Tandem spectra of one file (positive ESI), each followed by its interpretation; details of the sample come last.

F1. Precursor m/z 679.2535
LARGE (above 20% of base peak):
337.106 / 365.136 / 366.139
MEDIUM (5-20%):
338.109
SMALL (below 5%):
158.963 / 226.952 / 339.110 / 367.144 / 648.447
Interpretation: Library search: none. Tentative formulas, best first: C40H39O10+ 0.35. RT = 11.1 min

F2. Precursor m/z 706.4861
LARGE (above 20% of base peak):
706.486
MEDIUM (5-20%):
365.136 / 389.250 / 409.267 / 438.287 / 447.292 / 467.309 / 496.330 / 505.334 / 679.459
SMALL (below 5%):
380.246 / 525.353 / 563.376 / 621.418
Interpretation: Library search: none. Tentative formulas, best first: C40H68NO9+ 0.15. RT = 11.9 min

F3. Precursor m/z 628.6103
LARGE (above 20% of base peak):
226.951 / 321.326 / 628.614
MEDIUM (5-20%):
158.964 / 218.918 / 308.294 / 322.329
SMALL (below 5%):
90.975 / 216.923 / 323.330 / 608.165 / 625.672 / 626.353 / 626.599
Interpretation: C41H78N3O+; most likely C41H78N3O as [M]+. No structure assigned. RT = 12.2 min

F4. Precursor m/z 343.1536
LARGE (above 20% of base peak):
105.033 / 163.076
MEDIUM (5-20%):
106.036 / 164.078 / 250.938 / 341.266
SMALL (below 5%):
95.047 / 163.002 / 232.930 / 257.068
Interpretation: Likely Di(propylene glycol) dibenzoate, CC(COCC(C)OC(=O)c1ccccc1)OC(=O)c1ccccc1 or a close isomer (C20H22O5, [M+H]+). Class: Benzene and substituted derivatives. RT = 12.4 min.
Assigned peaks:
163.076: C10H11O2+
105.033: C7H5O+
Ranked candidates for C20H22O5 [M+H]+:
Di(propylene glycol) dibenzoate, CC(COCC(C)OC(=O)c1ccccc1)OC(=O)c1ccccc1 0.30
2-(2-benzoyloxypropoxy)propyl benzoate, CC(COC(=O)c1ccccc1)OCC(C)OC(=O)c1ccccc1 0.11
3-(3-benzoyloxypropoxy)propyl benzoate, O=C(OCCCOCCCOC(=O)c1ccccc1)c1ccccc1 0.10
2-(1-benzoyloxypropan-2-yloxy)propyl benzoate, CC(COC(=O)c1ccccc1)OC(C)COC(=O)c1ccccc1 0.09
none of these 0.40

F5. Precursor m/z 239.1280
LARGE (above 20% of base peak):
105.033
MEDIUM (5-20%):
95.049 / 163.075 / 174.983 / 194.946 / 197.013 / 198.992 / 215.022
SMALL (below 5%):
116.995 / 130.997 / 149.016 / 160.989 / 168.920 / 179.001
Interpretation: Best ion formula, uncertain: C13H19O4+. The call may need more than this one scan. RT = 12.5 min.
Assigned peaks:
163.075: C10H11O2+
105.033: C7H5O+
95.049: C6H7O+

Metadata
Source: Homo sapiens
Mass spectrometer: impact
Clinical group: type 1 diabetes
Material: feces
Method: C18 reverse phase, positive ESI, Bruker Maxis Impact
Extract: methanol-water (1:1)
Title: SEED Grants - - Fecal
Keywords: GNPS, SEED Grants, Metabolomics, Fecal
MassIVE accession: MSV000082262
